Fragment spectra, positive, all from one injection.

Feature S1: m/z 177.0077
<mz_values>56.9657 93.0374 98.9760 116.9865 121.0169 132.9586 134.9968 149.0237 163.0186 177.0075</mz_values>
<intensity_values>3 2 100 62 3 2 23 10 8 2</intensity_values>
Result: Probably not a sample metabolite as such: calcium adduct ion, CaC4H9O5+. Eluted at 10.5 min.

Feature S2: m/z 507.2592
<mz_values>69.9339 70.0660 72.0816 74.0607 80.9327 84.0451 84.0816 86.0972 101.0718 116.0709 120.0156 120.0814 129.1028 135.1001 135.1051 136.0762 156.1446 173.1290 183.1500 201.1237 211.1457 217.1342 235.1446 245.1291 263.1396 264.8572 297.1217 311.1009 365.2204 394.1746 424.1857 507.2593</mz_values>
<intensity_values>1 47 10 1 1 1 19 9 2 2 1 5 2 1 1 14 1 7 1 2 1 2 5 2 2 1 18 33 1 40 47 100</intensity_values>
<assignment>"" "C4H8N+" "C4H10N+" "" "" "" "C5H10N+" "C5H12N+" "" "C5H10NO2+" "" "C8H10N+" "C6H13N2O+" "" "" "C8H10NO+" "" "C8H17N2O2+" "" "C9H17N2O3+" "" "C13H17N2O+" "C13H19N2O2+" "C14H17N2O2+" "C14H19N2O3+" "" "C15H18N2NaO3+" "C15H16N2NaO4+" "" "C20H25N3NaO4+" "C21H27N3NaO5+ (loss of C5H9N)" "C26H36N4NaO5+ (precursor)"</assignment>
Result: C26H36N4NaO5+; most likely C26H36N4O5 as [M+Na]+. No structure assigned. This ion alone may not settle the call. Eluted at 10.5 min.

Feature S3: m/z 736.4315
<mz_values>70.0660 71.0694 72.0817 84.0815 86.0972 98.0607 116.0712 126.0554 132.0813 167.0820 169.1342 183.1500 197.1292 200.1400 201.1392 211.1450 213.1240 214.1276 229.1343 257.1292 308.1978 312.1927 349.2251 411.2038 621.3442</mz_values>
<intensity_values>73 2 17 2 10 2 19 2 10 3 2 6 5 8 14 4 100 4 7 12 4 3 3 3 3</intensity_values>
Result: Fragments with one fitting formula: 132.0813 C9H10N+, 116.0712 C5H10NO2+, 86.0972 C5H12N+. Eluted at 10.6 min.

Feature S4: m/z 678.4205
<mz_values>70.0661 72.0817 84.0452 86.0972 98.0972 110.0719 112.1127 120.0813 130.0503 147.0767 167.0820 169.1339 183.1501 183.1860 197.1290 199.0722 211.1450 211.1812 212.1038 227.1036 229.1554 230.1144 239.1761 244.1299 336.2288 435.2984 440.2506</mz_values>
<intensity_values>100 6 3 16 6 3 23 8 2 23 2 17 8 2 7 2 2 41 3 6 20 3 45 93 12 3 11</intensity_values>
<assignment>"C4H8N+" "C4H10N+" "" "C5H12N+" "C6H12N+" "" "C7H14N+" "C8H10N+" "" "C5H11N2O3+" "" "C9H17N2O+" "C10H19N2O+" "" "C10H17N2O2+" "" "" "C12H23N2O+" "" "C10H15N2O4+" "C11H21N2O3+" "" "C13H23N2O2+" "C10H18N3O4+" "C18H30N3O3+" "" ""</assignment>
Result: Tentative composition C33H56N7O8+. Eluted at 10.6 min.

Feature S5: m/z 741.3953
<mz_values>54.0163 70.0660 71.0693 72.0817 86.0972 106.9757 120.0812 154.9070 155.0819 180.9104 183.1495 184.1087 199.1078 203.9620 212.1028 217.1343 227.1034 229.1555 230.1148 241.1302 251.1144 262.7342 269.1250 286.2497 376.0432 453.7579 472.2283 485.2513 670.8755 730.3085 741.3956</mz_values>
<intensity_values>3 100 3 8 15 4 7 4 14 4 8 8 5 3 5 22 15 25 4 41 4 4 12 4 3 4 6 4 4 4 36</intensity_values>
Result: Fragments with one fitting formula: 155.0819 C7H11N2O2+, 120.0812 C8H10N+, 86.0972 C5H12N+. Eluted at 10.6 min.

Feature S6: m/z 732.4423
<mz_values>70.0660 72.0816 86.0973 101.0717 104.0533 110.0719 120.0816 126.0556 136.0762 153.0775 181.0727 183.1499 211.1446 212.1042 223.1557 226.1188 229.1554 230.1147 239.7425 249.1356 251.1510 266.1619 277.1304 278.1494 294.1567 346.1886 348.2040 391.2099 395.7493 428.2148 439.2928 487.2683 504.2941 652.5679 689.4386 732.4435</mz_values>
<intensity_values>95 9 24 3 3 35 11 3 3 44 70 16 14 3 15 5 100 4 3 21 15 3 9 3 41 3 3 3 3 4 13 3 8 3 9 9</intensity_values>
<assignment>"C4H8N+" "C4H10N+" "C5H12N+" "" "" "C5H8N3+" "C8H10N+" "" "" "C6H9N4O+" "C7H9N4O2+" "C10H19N2O+" "C11H19N2O2+" "" "" "C10H16N3O3+" "C11H21N2O3+" "" "" "C12H17N4O2+" "C12H19N4O2+" "" "C13H17N4O3+" "" "" "" "" "" "" "" "C22H39N4O5+" "" "C24H38N7O5+" "" "C34H57N8O7+ (loss of HNCO)" "C35H58N9O8+ (precursor)"</assignment>
Result: Tentative composition C35H58N9O8+. Eluted at 10.6 min.

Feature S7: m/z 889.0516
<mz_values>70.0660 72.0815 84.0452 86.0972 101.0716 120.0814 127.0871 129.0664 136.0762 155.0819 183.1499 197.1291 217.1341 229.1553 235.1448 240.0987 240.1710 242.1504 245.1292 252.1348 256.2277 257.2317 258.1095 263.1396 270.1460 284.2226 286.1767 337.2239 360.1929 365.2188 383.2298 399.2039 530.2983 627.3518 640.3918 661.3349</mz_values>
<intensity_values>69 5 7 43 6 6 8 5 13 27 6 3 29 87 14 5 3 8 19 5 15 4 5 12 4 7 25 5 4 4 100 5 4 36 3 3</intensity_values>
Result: Fragments with one fitting formula: 155.0819 C7H11N2O2+, 136.0762 C8H10NO+, 127.0871 C6H11N2O+, 120.0814 C8H10N+, 101.0716 C4H9N2O+, 86.0972 C5H12N+, 84.0452 C4H6NO+, 72.0815 C4H10N+. Commonly read as 86.0972 (leucine or isoleucine immonium), though other structures fit. Eluted at 10.7 min.

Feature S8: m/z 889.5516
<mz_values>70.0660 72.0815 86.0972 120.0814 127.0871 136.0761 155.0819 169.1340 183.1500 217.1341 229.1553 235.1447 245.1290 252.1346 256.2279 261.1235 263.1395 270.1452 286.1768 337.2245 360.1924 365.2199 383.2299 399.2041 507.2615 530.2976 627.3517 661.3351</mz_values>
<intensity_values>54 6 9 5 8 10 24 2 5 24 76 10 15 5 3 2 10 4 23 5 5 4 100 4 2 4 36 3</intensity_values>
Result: Fragments with one fitting formula: 155.0819 C7H11N2O2+, 136.0761 C8H10NO+, 127.0871 C6H11N2O+, 86.0972 C5H12N+, 72.0815 C4H10N+. Eluted at 10.7 min.

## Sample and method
Source: Yokenella regensburgei
Instrument: Q Exactive
Study design: Soil bacterial isolates from a citizen-science antibiotic discovery project were grown and extracted for LC-MS/MS. The dataset was used to mine non-ribosomal peptides by matching spectra to genomes. Runs are one per strain plus blanks or controls, with no treatment groups.
Preparation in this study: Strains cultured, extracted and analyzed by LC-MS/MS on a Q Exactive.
Strain: BAC068
Dataset: Tiny Earth JGI strains Batch 1
Accession: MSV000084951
